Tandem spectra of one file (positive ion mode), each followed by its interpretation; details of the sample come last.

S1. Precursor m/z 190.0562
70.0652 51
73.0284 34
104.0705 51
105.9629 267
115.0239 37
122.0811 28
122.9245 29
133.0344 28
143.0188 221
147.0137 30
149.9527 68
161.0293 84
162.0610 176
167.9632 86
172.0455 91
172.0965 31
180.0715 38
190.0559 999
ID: Tentatively thiotepa, S=P(N1CC1)(N1CC1)N1CC1 (C6H12N3PS, [M+H]+). RT 0.3 min.

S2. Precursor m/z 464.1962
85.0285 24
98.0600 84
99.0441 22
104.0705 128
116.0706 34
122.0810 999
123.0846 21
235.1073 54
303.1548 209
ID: By mass alone: 122.0810 C4H12NO3+, 104.0705 C4H10NO2+, 98.0600 C5H8NO+. Formula: undetermined. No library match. RT 0.3 min.

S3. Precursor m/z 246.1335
70.0652 58 C4H8N+ (C7H12O5 lost)
72.0808 27 C4H10N+ (C7H10O5 lost)
86.0963 50 C5H12N+ (C6H8O5 lost)
99.0439 27 C5H7O2+ (C6H13NO3 lost)
104.0705 39 C4H10NO2+ (C7H10O3 lost)
112.0867 26
113.0345 200
118.0861 26 C5H12NO2+ (C6H8O3 lost)
132.0654 95 C5H10NO3+ (C6H10O2 lost)
146.0812 36 C6H12NO3+ (C5H8O2 lost)
182.0809 27 C9H12NO3+ (C2H8O2 lost)
200.1278 48 C10H18NO3+ (CH2O2 lost)
205.0294 34
210.1117 37 C11H16NO3+ (2 H2O lost)
218.1388 42 C10H20NO4+ (CO lost)
222.9748 32
228.1226 192 C11H18NO4+ (H2O lost)
246.1333 999 C11H20NO5+ (precursor)
ID: Tentative composition C11H20NO5+. RT 0.4 min.

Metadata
Source given for the study: built environment
Instrument: Q Exactive
Preparation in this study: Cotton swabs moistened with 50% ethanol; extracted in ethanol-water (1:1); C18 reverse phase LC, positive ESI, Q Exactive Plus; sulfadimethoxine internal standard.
Material: cloth surface swab
Extract: 50% ethanol
Setting: teaching building
Method: C18 positive ESI Q Exactive Plus
Surface location: couch_Rarmrest
Project: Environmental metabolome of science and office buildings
